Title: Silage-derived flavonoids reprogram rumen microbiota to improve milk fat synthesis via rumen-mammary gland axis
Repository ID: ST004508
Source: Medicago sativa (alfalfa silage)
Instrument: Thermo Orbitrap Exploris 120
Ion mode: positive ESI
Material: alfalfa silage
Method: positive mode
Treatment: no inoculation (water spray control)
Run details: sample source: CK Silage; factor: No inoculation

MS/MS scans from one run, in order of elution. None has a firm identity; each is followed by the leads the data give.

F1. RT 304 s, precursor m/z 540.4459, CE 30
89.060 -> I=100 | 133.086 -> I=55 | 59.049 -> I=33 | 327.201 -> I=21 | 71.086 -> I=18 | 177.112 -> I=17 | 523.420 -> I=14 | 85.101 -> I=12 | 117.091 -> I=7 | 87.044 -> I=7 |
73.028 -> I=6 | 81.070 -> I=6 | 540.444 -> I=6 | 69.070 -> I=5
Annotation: [M+NH4]+ of C28H58O8; a weak lead is CCCCCCCCCCCCCCOCCOCCOCCOCCOCCOCCOCCO or something close to it. (p = 0.52).
Possible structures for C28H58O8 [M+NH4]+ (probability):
CCCCCCCCCCCCCCOCCOCCOCCOCCOCCOCCOCCO 0.41
none of these 0.59

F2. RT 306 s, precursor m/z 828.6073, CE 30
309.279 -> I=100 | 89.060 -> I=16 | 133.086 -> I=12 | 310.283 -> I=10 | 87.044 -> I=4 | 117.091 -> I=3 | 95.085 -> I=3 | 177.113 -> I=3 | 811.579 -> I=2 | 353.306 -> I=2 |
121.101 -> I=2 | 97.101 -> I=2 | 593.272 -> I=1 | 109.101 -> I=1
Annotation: [M+NH4]+ of C42H82O14; a weak lead is CCCCCCCCC=CCCCCCCCC(=O)OCCOCCOCCOCCOCCOCCOCCOCCOCCOCCOCCOCCO or something close to it. (p = 0.68).
Possible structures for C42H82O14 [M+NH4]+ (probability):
CCCCCCCCC=CCCCCCCCC(=O)OCCOCCOCCOCCOCCOCCOCCOCCOCCOCCOCCOCCO 0.68
none of these 0.32

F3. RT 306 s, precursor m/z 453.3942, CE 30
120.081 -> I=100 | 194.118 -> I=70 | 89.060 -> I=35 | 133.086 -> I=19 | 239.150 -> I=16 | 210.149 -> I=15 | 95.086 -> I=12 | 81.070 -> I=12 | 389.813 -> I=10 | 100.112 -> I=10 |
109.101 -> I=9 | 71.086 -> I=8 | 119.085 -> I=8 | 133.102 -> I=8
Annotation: Fragments with one fitting formula: 133.086 C6H13O3+, 120.081 C8H10N+, 95.086 C7H11+, 89.060 C4H9O2+, 81.070 C6H9+.

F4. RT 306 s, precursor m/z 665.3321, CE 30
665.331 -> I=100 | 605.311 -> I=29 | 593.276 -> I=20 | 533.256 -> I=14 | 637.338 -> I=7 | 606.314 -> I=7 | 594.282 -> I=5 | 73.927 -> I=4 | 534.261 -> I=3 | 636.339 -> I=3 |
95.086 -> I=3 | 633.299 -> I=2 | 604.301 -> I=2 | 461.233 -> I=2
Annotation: Best ion formula, uncertain: C39H45N4O6+. (p = 0.54).
Possible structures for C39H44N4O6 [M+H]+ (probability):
CC=CCOC(=O)CCC1C2=C3c4[nH]c(c(C)c4C(=O)C3C(=O)OC)C=c3[nH]c(c(C=O)c3CC)=Cc3[nH]c(c(C)c3CC)C=C(N2)C1C 0.13
C=CC1=C2C=c3[nH]c(c(CC)c3C)=Cc3[nH]c4c(c3C)C(=O)C(C(=O)OC)C4=C3NC(=CC(=C1C)[NH+]2[O-])C(C)C3CCC(=O)OCC=CC 0.07
C=Cc1c2[nH]c(c1C)C=C1NC(=C3C4=C(C(=O)C3C(=O)OC)C(C)=C(C=c3[nH]c(c(C)c3CC)=C2)[NH+]4[O-])C(CCC(=O)OCC=CC)C1C 0.06
C=Cc1c2[nH]c(c1C)C=C1C(C)C(CCC(=O)OCC=CC)C(=C3c4[nH]c(c(C)c4C(=O)C3C(=O)OC)C=c3[nH]c(c(C)c3CC)=C2)[NH+]1[O-] 0.04
none of these 0.70

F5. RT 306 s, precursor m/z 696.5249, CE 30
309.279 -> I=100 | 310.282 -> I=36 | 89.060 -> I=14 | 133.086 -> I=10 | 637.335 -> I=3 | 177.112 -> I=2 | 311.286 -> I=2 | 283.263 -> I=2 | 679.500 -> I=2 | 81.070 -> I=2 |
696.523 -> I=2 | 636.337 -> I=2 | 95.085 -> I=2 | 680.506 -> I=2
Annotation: [M+NH4]+ of C36H70O11; a weak lead is CCCCCCCCC=CCCCCCCCC(=O)OCCOCCOCCOCCOCCOCCOCCOCCOCCO or something close to it. Class: Fatty Acyls. (p = 0.64).
Possible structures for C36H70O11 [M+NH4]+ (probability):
CCCCCCCCC=CCCCCCCCC(=O)OCCOCCOCCOCCOCCOCCOCCOCCOCCO 0.64
none of these 0.36

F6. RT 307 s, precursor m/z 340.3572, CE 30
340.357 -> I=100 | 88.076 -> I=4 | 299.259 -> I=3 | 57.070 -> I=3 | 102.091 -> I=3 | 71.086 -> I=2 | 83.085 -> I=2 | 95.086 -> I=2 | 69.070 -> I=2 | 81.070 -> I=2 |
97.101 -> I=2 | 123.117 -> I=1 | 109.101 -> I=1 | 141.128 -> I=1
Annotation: [M+H]+ of C22H45NO; a weak lead is Docosanamide, CCCCCCCCCCCCCCCCCCCCCC(N)=O or something close to it. Class: Fatty Acyls. (p = 0.59).
Possible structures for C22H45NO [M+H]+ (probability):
Docosanamide, CCCCCCCCCCCCCCCCCCCCCC(N)=O 0.59
none of these 0.41

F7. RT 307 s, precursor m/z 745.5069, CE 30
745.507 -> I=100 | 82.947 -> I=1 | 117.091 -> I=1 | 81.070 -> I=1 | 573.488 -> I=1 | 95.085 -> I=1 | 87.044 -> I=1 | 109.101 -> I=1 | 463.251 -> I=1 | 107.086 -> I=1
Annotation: Likely formula C38H74O12 ([M+Na]+, ion C38H74NaO12+). Another ion of the same compound would help confirm this. (p = 0.92)

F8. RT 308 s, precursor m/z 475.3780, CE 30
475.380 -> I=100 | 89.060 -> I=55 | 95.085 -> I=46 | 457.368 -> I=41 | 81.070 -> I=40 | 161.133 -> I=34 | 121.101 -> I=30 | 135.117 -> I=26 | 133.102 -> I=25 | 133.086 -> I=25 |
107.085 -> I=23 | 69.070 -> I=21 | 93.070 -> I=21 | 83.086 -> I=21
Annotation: Best ion formula, uncertain: C30H51O4+. May be an in-source fragment. (p = 0.53)

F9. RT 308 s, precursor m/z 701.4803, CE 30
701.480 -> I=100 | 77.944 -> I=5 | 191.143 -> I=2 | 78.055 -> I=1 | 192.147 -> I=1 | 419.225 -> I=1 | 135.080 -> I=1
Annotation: The ion is C36H70NaO11+. Another ion of the same compound would help confirm this.

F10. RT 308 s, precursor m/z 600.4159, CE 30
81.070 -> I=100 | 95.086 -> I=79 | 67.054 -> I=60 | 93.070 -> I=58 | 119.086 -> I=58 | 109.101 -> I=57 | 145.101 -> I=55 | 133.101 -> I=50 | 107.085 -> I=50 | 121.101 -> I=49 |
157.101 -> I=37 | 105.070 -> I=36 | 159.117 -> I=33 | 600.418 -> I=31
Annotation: Fragments with one fitting formula: 119.086 C9H11+, 95.086 C7H11+, 93.070 C7H9+, 81.070 C6H9+, 67.054 C5H7+.

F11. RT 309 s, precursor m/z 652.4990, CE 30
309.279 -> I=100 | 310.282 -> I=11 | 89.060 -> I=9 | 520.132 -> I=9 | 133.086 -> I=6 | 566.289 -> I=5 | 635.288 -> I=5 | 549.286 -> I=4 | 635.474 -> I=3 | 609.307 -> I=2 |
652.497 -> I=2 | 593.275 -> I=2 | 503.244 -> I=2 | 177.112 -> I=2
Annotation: [M+NH4]+ of C34H66O10; a weak lead is CCCCCCCCC=CCCCCCCCC(=O)OCCOCCOCCOCCOCCOCCOCCOCCO or something close to it. Class: Fatty Acyls. Another ion of the same compound would help confirm this. (p = 0.56)

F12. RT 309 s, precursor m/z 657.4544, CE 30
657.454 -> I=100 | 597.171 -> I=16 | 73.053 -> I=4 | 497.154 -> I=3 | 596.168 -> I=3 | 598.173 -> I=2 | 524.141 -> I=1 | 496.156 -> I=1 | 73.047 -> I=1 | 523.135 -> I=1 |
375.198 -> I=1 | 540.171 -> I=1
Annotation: The ion is C34H66NaO10+. Another ion of the same compound would help confirm this.

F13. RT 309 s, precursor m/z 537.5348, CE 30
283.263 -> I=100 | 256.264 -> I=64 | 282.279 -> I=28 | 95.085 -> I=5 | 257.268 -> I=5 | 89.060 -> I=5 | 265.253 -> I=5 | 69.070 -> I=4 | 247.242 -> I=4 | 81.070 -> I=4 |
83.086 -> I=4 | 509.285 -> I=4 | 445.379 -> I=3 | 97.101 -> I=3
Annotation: Best ion formula, uncertain: C34H69N2O2+. (p = 0.90)

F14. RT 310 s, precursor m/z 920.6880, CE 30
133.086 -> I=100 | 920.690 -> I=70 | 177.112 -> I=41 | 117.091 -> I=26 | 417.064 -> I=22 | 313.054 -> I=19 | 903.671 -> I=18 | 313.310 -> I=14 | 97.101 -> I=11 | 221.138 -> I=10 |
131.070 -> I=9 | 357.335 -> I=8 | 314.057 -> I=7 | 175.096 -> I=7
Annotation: [M+NH4]+ of C46H94O16; a weak lead is CCCCCCCCCCCCCCCCOCCOCCOCCOCCOCCOCCOCCOCCOCCOCCOCCOCCOCCOCCOCCO or something close to it. Class: Organooxygen compounds. (p = 0.51).
Possible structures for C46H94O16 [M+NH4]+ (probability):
CCCCCCCCCCCCCCCCOCCOCCOCCOCCOCCOCCOCCOCCOCCOCCOCCOCCOCCOCCOCCO 0.33
none of these 0.67

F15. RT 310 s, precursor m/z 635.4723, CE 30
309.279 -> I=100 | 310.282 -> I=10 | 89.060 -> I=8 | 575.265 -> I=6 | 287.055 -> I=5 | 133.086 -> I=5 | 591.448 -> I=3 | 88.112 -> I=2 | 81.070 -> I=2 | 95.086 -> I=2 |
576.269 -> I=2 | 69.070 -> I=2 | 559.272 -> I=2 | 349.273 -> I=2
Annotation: [M+H]+ of C34H66O10; a weak lead is CCCCCCCCC=CCCCCCCCC(=O)OCCOCCOCCOCCOCCOCCOCCOCCO or something close to it. Class: Fatty Acyls. (p = 0.65).
Possible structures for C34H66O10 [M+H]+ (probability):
CCCCCCCCC=CCCCCCCCC(=O)OCCOCCOCCOCCOCCOCCOCCOCCO 0.65
none of these 0.35

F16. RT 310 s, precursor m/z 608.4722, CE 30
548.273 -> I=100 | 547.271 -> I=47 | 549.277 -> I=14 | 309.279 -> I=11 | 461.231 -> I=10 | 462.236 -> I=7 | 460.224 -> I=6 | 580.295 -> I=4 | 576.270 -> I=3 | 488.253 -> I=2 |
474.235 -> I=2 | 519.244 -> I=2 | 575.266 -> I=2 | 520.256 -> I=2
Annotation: Best ion formula, uncertain: C32H66NO9+. Another ion of the same compound would help confirm this. The spectrum may be mixed.

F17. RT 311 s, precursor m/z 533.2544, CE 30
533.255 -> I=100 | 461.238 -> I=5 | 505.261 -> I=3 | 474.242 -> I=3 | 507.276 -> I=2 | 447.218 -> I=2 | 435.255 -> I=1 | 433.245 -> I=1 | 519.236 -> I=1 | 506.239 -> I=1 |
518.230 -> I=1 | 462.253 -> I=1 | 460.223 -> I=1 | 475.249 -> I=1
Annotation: Best ion formula, uncertain: C33H33N4O3+. Another ion of the same compound would help confirm this.

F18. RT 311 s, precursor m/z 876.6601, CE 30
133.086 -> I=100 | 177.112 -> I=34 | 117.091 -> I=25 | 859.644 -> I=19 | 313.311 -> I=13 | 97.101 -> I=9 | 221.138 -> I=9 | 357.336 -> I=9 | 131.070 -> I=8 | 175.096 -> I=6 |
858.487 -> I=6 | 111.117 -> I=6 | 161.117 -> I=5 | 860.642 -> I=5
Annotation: [M+NH4]+ of C44H90O15; a weak lead is CCCCCCCCCCCCCCCCOCCOCCOCCOCCOCCOCCOCCOCCOCCOCCOCCOCCOCCOCCO or something close to it. (p = 0.51).
Possible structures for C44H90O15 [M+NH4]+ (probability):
CCCCCCCCCCCCCCCCOCCOCCOCCOCCOCCOCCOCCOCCOCCOCCOCCOCCOCCOCCO 0.33
none of these 0.67

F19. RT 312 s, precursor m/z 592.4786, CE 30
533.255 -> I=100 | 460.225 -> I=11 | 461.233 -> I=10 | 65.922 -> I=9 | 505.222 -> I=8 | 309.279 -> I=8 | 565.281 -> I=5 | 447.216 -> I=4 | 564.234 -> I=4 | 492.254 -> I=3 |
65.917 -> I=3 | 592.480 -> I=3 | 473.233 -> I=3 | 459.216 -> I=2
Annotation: Best ion formula, uncertain: C32H66NO8+. Another ion of the same compound would help confirm this. Some main peaks are unassigned, so the spectrum may be mixed. The spectrum may be mixed.

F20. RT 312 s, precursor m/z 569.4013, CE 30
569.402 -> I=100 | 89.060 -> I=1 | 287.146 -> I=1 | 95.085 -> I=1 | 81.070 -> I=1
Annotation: [M+Na]+ of C30H58O8; a weak lead is CCCCCCCCC=CCCCCCCCC(=O)OCCOCCOCCOCCOCCOCCO or something close to it. Class: Fatty Acyls. Another ion of the same compound would help confirm this. (p = 0.69)

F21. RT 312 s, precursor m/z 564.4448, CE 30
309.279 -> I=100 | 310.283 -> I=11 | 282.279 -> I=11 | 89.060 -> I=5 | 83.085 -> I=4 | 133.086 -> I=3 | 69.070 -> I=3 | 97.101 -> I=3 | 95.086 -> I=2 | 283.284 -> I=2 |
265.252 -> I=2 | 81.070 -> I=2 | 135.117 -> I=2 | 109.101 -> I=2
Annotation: [M+NH4]+ of C30H58O8; a weak lead is CCCCCCCCC=CCCCCCCCC(=O)OCCOCCOCCOCCOCCOCCO or something close to it. Class: Fatty Acyls. (p = 0.67).
Possible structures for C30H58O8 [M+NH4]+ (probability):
CCCCCCCCC=CCCCCCCCC(=O)OCCOCCOCCOCCOCCOCCO 0.67
none of these 0.33

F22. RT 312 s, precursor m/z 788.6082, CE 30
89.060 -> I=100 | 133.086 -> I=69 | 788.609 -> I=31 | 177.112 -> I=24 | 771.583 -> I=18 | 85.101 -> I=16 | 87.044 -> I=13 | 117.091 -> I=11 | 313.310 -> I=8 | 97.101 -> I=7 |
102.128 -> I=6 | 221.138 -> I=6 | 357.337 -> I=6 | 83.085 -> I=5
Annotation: [M+NH4]+ of C40H82O13; a weak lead is CCCCCCCCCCCCCCCCOCCOCCOCCOCCOCCOCCOCCOCCOCCOCCOCCOCCO or something close to it. Class: Organooxygen compounds. (p = 0.52).
Possible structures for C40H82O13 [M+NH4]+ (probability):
CCCCCCCCCCCCCCCCOCCOCCOCCOCCOCCOCCOCCOCCOCCOCCOCCOCCO 0.38
CCCCCCCCC(CCCCCC)COCCOCCOCCOCCOCCOCCOCCOCCOCCOCCOCCOCCO 0.05
CCCCCCCCCCCCC(CC)COCCOCCOCCOCCOCCOCCOCCOCCOCCOCCOCCOCCO 0.04
none of these 0.53

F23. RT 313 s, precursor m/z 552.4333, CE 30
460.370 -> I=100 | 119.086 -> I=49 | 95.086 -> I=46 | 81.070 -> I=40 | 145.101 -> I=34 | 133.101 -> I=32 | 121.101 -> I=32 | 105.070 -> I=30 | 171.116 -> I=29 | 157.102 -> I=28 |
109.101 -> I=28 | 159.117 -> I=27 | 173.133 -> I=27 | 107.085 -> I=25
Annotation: Fragments with one fitting formula: 145.101 C11H13+, 133.101 C10H13+, 119.086 C9H11+, 95.086 C7H11+, 81.070 C6H9+.

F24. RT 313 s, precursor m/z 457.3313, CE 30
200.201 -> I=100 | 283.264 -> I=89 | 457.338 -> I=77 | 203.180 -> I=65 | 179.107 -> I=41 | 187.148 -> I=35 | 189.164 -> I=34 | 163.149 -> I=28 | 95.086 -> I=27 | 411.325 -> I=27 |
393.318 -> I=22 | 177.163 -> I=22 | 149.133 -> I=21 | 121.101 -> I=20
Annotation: The ion is C29H45O4+. (p = 1.00)

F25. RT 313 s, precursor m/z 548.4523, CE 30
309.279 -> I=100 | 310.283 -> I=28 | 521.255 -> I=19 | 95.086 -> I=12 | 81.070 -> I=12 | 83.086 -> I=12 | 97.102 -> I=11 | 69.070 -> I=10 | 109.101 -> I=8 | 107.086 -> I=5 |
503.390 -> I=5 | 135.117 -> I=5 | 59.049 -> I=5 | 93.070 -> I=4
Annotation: Likely formula C30H58O7 ([M+NH4]+, ion C30H62NO7+). Some main peaks are unassigned, so the spectrum may be mixed.

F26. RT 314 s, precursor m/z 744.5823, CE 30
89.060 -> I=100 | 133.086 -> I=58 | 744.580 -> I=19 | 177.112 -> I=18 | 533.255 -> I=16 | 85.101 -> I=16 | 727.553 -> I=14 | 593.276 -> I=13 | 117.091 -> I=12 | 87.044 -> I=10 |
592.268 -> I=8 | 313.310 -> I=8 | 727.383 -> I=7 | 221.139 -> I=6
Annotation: [M+NH4]+ of C38H78O12; a weak lead is CCCCCCCCCCCCCCCCOCCOCCOCCOCCOCCOCCOCCOCCOCCOCCOCCO or something close to it. Class: Organooxygen compounds. (p = 0.61).
Possible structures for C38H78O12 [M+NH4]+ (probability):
CCCCCCCCCCCCCCCCOCCOCCOCCOCCOCCOCCOCCOCCOCCOCCOCCO 0.61
none of these 0.39

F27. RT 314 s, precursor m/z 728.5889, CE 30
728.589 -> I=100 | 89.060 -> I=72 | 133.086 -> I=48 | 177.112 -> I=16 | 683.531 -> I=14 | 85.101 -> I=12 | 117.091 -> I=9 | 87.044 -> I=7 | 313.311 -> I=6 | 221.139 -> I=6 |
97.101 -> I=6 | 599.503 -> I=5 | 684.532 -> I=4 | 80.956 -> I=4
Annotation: [M+NH4]+ of C38H78O11; a weak lead is CCCCCCCCCCCCCCCCCCOCCOCCOCCOCCOCCOCCOCCOCCOCCOCCO or something close to it. Class: Organooxygen compounds. (p = 0.50).
Possible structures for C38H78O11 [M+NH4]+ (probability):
CCCCCCCCCCCCCCCCCCOCCOCCOCCOCCOCCOCCOCCOCCOCCOCCO 0.50
none of these 0.50

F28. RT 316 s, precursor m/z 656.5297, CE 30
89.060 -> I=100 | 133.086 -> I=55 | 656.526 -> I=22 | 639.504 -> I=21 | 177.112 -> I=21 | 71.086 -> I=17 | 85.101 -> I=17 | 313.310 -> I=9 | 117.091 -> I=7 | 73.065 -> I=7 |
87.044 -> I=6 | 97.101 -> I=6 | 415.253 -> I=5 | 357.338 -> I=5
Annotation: [M+NH4]+ of C34H70O10; a weak lead is CCCCCCCCCCCCCCCCOCCOCCOCCOCCOCCOCCOCCOCCOCCO or something close to it. Class: Organooxygen compounds. (p = 0.66).
Possible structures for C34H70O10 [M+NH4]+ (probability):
CCCCCCCCCCCCCCCCOCCOCCOCCOCCOCCOCCOCCOCCOCCO 0.66
none of these 0.34

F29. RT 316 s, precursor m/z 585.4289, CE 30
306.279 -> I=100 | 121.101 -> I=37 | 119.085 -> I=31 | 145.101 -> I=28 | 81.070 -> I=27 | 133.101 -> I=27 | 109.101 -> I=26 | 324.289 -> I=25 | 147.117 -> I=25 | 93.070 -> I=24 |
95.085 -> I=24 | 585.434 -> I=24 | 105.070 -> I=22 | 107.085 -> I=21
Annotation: [M+H]+ of C40H56O3; best candidate, uncertain: Antheraxanthin, CC(C=CC=C(C)C=CC1=C(C)CC(O)CC1(C)C)=CC=CC=C(C)C=CC=C(C)C=CC12OC1(C)CC(O)CC2(C)C. Class: Prenol lipids. (p = 0.50).
Possible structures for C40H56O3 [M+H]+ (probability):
Antheraxanthin, CC(C=CC=C(C)C=CC1=C(C)CC(O)CC1(C)C)=CC=CC=C(C)C=CC=C(C)C=CC12OC1(C)CC(O)CC2(C)C 0.50
Flavoxanthin, CC(C=CC=C(C)C=CC1C(C)=CC(O)CC1(C)C)=CC=CC=C(C)C=CC=C(C)C1C=C2C(C)(C)CC(O)CC2(C)O1 0.14
CC(C=CC=C(C)C=CC1C(C)=CC(O)CC1(C)C)=CC=CC=C(C)C=CC=C(C)C=CC1(O)C(C)=CC(O)CC1(C)C 0.07
none of these 0.29
